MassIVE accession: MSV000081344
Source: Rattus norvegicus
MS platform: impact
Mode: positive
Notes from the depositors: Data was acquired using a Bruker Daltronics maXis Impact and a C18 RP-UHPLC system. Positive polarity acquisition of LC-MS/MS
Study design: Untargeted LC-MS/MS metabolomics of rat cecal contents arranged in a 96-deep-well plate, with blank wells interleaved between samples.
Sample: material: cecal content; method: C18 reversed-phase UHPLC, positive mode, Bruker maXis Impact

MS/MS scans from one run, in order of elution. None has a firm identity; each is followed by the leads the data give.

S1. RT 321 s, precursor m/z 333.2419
LESS ABUNDANT (10-30%): 119.0844 [C9H11+]
ABUNDANT (above 30% of base peak): 333.2421 [precursor] / 315.2311 [C21H31O2+] / 297.2190 [C21H29O+] / 175.1478 [C13H19+] / 161.1313 [C12H17+] / 159.1160 [C12H15+] / 149.1311 [C11H17+] / 147.1175 / 145.1009 [C11H13+] / 135.1158 [C10H15+] / 133.1010 [C10H13+] / 105.0687 [C8H9+] / 93.0695 [C7H9+]
Result: C21H33O3+; most likely C21H32O3 as [M+H]+. No structure assigned. Likely class: Steroids and steroid derivatives. Estimated probability 0.84.
Structure candidates for C21H32O3 [M+H]+, most likely first: 21-Hydroxypregnenolone, CC12CCC(O)CC1=CCC1C2CCC2(C)C(C(=O)CO)CCC12: 30% | CC(=O)C1=CC(O)C2C3CCC4CC(O)CCC4(C)C3CCC12C: 17% | CC(=O)C12OC1CC1C3CCC4CC(O)CCC4(C)C3CCC12C: 9% | Alfaxalone, CC(=O)C1CCC2C3CCC4CC(O)CCC4(C)C3C(=O)CC12C: 6% | CC(=O)C1C(=O)CC2C3CCC4CC(O)CCC4(C)C3CCC12C (in silico): 4% | other: 34%

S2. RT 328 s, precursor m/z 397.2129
LOW ABUNDANCE (below 10%): 377.2815 / 359.2702 / 257.1012 / 254.1179 [C16H16NO2+] / 215.1179 / 213.1138 / 212.1055 [C14H14NO+] / 150.0939 / 147.1151 / 126.0891 / 83.0848
LESS ABUNDANT (10-30%): 395.2367 / 273.1322
ABUNDANT (above 30% of base peak): 272.1281 [C16H18NO3+]
Result: Best ion formula, uncertain: C23H29N2O4+. Estimated probability 0.67.

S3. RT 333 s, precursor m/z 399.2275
LOW ABUNDANCE (below 10%): 275.1455 / 150.0895
LESS ABUNDANT (10-30%): 293.1859 [C16H25N2O3+] / 275.1712 / 273.1313 / 214.1219 [C14H16NO+] / 201.1605 / 169.1044 / 126.0917 [C7H12NO+] / 108.0797 [C7H10N+] / 107.0483 [C7H7O+]
ABUNDANT (above 30% of base peak): 274.1431 [C16H20NO3+] / 272.1273 [C16H18NO3+] / 168.1016 [C9H14NO2+]
Result: C23H31N2O4+; most likely C23H30N2O4 as [M+H]+. No structure assigned. A better scan would help confirm this. Estimated probability 0.87.

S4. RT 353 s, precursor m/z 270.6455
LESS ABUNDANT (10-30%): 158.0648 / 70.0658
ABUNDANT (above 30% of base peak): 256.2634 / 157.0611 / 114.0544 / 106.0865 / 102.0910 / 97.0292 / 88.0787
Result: No formula scored well. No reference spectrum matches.

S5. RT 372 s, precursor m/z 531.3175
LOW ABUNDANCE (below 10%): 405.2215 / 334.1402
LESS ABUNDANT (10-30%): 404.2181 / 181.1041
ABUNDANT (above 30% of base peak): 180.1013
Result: Tentative formulas, best first: C28H43N4O6+, score 0.09. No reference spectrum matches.

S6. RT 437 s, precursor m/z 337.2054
LOW ABUNDANCE (below 10%): 335.1911 / 320.2023 / 123.0450
ABUNDANT (above 30% of base peak): 337.2044 [precursor] / 319.1918 [C19H28ClN2+]
Result: Best ion formula, uncertain: C19H30ClN2O+. A better scan would help confirm this. Estimated probability 0.70.
Structure candidates for C19H29ClN2O [M+H]+, most likely first: CN1CCN(CC(c2cccc(Cl)c2)C2(O)CCCCC2)CC1: 27% | other: 73%

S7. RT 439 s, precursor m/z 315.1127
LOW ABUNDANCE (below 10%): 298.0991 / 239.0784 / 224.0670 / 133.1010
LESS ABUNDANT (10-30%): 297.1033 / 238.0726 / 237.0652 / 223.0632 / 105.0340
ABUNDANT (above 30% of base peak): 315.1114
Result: Mass differences fit C6H6 to 237.0652. Low-mass fragments fit 133.1010 C10H13+. Tentative formulas, best first: C17H16FN2O3+, score 0.80. If right, neutral C17H15FN2O3, [M+H]+. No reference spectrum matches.

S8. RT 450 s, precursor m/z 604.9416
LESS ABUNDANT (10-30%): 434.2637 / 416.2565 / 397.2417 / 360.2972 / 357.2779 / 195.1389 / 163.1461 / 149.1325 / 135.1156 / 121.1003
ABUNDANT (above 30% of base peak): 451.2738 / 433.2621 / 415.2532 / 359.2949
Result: Low-mass fragments fit 149.1325 C11H17+, 135.1156 C10H15+, 121.1003 C9H13+. No formula scored well. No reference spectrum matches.

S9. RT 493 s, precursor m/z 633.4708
LOW ABUNDANCE (below 10%): 631.4590 / 339.2422 / 320.2275
LESS ABUNDANT (10-30%): 338.2383 / 319.2234 [C18H32NaO3+]
ABUNDANT (above 30% of base peak): 633.4713 [precursor] / 337.2352
Result: C36H66NaO7+; most likely C36H66O7 as [M+Na]+. No structure assigned. Estimated probability 0.71.
Structure candidates for C36H66O7 [M+Na]+, most likely first: CCCCCC=CCC(O)C(O)CCCCCCCC(=O)OC(CCCCCCCC(=O)O)C(O)CC=CCCCCC (in silico): 6% | CCCCCC=CCC(O)C(O)CCCCCCCC(=O)OC(CC=CCCCCC)C(O)CCCCCCCC(=O)O (in silico): 3% | CCCCCCC(O)CC=CCCCCCCC(O)C(=O)OC(CCCCCCC=CCC(O)CCCCCC)C(=O)O (in silico): 3% | other: 88%

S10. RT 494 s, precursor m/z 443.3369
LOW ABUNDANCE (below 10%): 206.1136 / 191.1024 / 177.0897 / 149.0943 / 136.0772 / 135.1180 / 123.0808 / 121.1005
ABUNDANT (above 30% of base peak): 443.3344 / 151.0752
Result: Low-mass fragments fit 123.0808 C8H11O+, 121.1005 C9H13+. No formula scored well. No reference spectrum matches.

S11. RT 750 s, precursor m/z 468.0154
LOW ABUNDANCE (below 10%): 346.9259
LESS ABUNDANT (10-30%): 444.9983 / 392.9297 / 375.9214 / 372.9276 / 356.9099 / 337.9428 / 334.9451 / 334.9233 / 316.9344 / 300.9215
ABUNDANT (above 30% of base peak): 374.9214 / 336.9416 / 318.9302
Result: Reads as inorganic or metal-containing ion. Estimated probability 0.80.
